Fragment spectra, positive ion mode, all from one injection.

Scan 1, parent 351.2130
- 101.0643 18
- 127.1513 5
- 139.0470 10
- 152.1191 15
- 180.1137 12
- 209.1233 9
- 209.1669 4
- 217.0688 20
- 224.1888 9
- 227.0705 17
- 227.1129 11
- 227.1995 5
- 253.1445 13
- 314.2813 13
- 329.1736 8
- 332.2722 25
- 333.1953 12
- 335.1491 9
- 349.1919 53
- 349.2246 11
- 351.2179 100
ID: Composition C20H31O5+; not identified further. A better scan would help confirm this. Retention time: 270 s.

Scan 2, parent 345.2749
- 95.0491 5 [C6H7O+]
- 173.1366 7
- 174.0292 8
- 197.1176 5
- 226.1844 8
- 226.2155 100 [C14H28NO+]
- 227.2191 18
- 240.2335 15 [C15H30NO+]
- 241.2390 4
- 271.2404 4
- 276.0123 4
- 284.2553 4
- 293.2656 5
- 309.2055 4
- 311.1783 5
- 327.1215 4
- 345.2747 77 [C18H37N2O4+ precursor]
ID: Tentatively CCCCCCCCCCCC(=O)NCCN(CCO)CC(=O)O or a related isomer (C18H36N2O4, [M+H]+). A better scan would help confirm this. Retention time: 272 s.
Structure candidates for C18H36N2O4 [M+H]+, most likely first: CCCCCCCCCCCC(=O)NCCN(CCO)CC(=O)O 0.62; something else 0.38

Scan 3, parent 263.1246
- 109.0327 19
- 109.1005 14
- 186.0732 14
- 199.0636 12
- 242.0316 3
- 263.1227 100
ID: Best ion formula, uncertain: C13H20NaO4+. A better scan would help confirm this. Retention time: 273 s.

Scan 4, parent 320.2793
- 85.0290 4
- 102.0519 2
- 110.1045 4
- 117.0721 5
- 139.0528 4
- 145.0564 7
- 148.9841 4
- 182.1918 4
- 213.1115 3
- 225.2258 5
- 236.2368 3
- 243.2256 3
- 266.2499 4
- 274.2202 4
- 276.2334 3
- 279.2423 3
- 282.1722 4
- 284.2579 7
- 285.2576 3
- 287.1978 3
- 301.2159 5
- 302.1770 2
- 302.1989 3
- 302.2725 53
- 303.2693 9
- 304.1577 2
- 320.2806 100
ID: Best ion formula, uncertain: C17H38NO4+. A better scan would help confirm this. Retention time: 274 s.

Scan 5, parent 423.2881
- 240.2322 100 [C15H30NO+]
- 241.2355 9
- 423.2878 61 [C20H43N2O5S+ precursor]
ID: [M+H]+ of C20H42N2O5S; probably CCCCCCCCCCCC(=O)NCCC[N+](C)(C)CC(O)CS(=O)(=O)[O-] or a near isomer. Likely class: Fatty Acyls. Retention time: 274 s.
Structure candidates for C20H42N2O5S [M+H]+, most likely first: CCCCCCCCCCCC(=O)NCCC[N+](C)(C)CC(O)CS(=O)(=O)[O-] 0.80; something else 0.20

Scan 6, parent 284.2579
- 94.0666 5
- 125.1301 4
- 161.1329 7
- 236.2417 8
- 246.2238 6
- 248.2381 6 [C17H30N+]
- 266.2488 100 [C17H32NO+]
- 267.2523 19
- 268.2542 5
- 284.2583 71 [C17H34NO2+ precursor]
ID: Composition C17H34NO2+; not identified further. A better scan would help confirm this. Retention time: 276 s.

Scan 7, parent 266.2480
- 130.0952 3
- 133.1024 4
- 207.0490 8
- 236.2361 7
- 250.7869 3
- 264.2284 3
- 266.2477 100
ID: Best ion formula, uncertain: C17H32NO+. Retention time: 277 s.

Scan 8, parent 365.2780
- 126.0526 2 [C4H9NNaO2+]
- 127.0597 2
- 137.0966 2 [C9H13O+]
- 165.0734 1
- 183.1734 1 [C12H23O+]
- 240.2344 10
- 262.2151 19
- 263.2200 2
- 279.0998 1
- 287.1063 1
- 307.2733 21
- 308.2729 5
- 363.1779 1
- 365.2779 100 [C19H38N2NaO3+ precursor]
ID: [M+Na]+ of C19H38N2O3; probably Lauramidopropyl betaine, CCCCCCCCCCCC(=O)NCCC[N+](C)(C)CC(=O)[O-] or a near isomer. Likely class: Carboxylic acids and derivatives. Retention time: 278 s.
Structure candidates for C19H38N2O3 [M+Na]+, most likely first: Lauramidopropyl betaine, CCCCCCCCCCCC(=O)NCCC[N+](C)(C)CC(=O)[O-] 0.90; something else 0.10

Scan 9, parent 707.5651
- 127.0539 7 [C10H7+]
- 164.1214 7
- 196.1550 5
- 199.1516 6 [C7H20N4NaO+]
- 201.1168 8
- 219.1452 8
- 240.2317 14 [C15H30NO+]
- 241.9337 6
- 255.1754 6 [C18H23O+]
- 260.1541 6
- 262.2102 8 [C12H28N3O3+]
- 285.0564 6
- 292.2372 8
- 295.0224 9
- 307.2807 12 [C16H36N4Na+]
- 350.1955 8
- 365.1445 9
- 365.2772 100
- 366.2796 17
- 367.2809 8
- 378.2726 6
- 379.2870 6 [C24H35N4+]
- 393.1754 7
- 417.2183 6
- 435.2319 7
- 579.9780 13
- 624.0369 6
- 707.5634 33 [C38H76N4NaO6+ precursor]
ID: Composition C38H76N4NaO6+; not identified further. A better scan would help confirm this. Retention time: 279 s.

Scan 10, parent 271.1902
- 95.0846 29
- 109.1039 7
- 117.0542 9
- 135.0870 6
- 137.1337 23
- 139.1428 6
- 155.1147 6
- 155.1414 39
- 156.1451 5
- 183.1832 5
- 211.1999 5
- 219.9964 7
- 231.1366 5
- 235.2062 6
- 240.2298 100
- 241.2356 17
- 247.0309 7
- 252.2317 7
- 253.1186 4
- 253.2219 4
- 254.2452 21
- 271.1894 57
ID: Best ion formula, uncertain: C15H27O4+. A better scan would help confirm this. Retention time: 279 s.

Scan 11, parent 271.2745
- 155.1434 4 [C10H19O+]
- 240.2324 47 [C15H30NO+]
- 241.2343 9
- 254.2489 6 [C16H32NO+]
- 271.2740 100 [C16H35N2O+ precursor]
ID: Likely formula C16H34N2O ([M+H]+, ion C16H35N2O+). Retention time: 281 s.
Structure candidates for C16H34N2O [M+H]+, most likely first: N-[3-(methylamino)propyl]dodecanamide, CCCCCCCCCCCC(=O)NCCCNC 0.30; N-(3-aminopropyl)-N-methyldodecanamide, CCCCCCCCCCCC(=O)N(C)CCCN 0.07; something else 0.63

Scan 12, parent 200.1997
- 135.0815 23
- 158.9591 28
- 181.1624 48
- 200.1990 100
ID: Best ion formula, uncertain: C12H26NO+. Retention time: 282 s.

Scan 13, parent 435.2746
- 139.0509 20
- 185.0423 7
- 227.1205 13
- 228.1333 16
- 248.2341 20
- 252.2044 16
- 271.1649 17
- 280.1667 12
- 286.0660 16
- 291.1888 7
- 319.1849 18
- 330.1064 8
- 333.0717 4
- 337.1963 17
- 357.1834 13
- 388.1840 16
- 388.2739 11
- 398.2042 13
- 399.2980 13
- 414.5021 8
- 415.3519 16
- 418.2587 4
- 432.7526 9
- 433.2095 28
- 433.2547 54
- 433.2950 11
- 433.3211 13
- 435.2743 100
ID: Best ion formula, uncertain: C25H39O6+. A better scan would help confirm this. Some main peaks are unassigned, so the spectrum may be mixed. Retention time: 282 s.

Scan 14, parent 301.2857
- 240.2321 100 [C15H30NO+]
- 241.2340 19
- 301.2854 56 [C17H37N2O2+ precursor]
ID: [M+H]+ of C17H36N2O2; probably lauramidopropyl dimethylamine oxide, CCCCCCCCCCCC(=O)NCCC[N+](C)(C)[O-] or a near isomer. Likely class: Fatty Acyls. Retention time: 282 s.
Structure candidates for C17H36N2O2 [M+H]+, most likely first: lauramidopropyl dimethylamine oxide, CCCCCCCCCCCC(=O)NCCC[N+](C)(C)[O-] 0.76; something else 0.24

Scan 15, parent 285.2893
- 240.2325 63 [C15H30NO+]
- 241.2361 8
- 285.2899 100 [C17H37N2O+ precursor]
ID: [M+H]+ of C17H36N2O; probably N-[3-(Dimethylamino)propyl]dodecanamide, CCCCCCCCCCCC(=O)NCCCN(C)C or a near isomer. Likely class: Fatty Acyls. Retention time: 284 s.
Structure candidates for C17H36N2O [M+H]+, most likely first: N-[3-(Dimethylamino)propyl]dodecanamide, CCCCCCCCCCCC(=O)NCCCN(C)C 0.90; something else 0.10

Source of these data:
Organism or sample type: Homo sapiens
MS platform: maXis
Study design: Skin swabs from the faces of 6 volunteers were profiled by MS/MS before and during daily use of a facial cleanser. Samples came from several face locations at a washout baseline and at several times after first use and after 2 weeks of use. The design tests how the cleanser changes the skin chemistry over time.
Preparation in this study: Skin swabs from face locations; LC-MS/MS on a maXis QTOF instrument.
This injection: time: day 14, 4 hours after use; material: facial skin swab; treatment: Colgate facial cleanser
Title: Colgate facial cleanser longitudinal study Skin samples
